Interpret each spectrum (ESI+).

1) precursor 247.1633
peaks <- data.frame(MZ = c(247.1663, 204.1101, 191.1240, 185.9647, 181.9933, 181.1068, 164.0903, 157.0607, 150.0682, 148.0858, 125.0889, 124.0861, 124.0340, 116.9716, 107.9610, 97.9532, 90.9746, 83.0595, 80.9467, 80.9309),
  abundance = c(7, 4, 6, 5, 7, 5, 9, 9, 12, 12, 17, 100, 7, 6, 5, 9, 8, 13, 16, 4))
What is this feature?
Ion formula probably C11H23N2O4+. A better scan would help confirm this. Some main peaks are unassigned, so the spectrum may be mixed. RT = 9.9 min

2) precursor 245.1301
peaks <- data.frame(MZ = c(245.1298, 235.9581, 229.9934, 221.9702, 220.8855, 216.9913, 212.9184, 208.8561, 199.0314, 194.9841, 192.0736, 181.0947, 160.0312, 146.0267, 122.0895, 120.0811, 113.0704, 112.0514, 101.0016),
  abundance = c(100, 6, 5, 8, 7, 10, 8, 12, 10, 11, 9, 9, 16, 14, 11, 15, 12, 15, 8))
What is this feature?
Ion formula probably C14H17N2O2+. A better scan would help confirm this. RT = 10.7 min

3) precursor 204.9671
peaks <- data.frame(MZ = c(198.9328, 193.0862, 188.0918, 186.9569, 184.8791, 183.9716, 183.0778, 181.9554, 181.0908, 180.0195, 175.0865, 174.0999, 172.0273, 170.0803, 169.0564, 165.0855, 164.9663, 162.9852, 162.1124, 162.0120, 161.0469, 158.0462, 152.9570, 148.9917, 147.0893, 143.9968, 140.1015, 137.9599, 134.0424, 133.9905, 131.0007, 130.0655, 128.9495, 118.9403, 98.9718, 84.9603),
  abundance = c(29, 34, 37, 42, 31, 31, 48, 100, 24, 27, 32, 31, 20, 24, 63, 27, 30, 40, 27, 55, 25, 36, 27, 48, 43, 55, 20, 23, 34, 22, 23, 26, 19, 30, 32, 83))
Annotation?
Mass differences fit H2O to 186.9569. RT = 12.4 min

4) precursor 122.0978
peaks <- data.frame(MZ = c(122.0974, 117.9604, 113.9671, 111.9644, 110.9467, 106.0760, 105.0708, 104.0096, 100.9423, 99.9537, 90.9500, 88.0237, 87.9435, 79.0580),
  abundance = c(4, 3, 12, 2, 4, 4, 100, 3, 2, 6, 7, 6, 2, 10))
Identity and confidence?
Ion formula C8H12N+; adduct and structure open. Class: Benzene and substituted derivatives. A better scan would help confirm this. RT = 12.8 min.
Peak assignments: m/z 105.0708 C8H9+ (NH3 lost); m/z 122.0974 C8H12N+ (precursor)

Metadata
Source given for the study: Escherichia coli
Acquired on: maXis 4G
Preparation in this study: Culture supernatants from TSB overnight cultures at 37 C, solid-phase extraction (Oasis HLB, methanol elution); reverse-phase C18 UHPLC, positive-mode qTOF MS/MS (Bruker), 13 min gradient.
Extract: solid-phase extraction, methanol eluate
Medium: tryptic soy broth
Material: culture supernatant
Data set: AMG Bloom Attack
Tags: bacteria, cultures, bloom
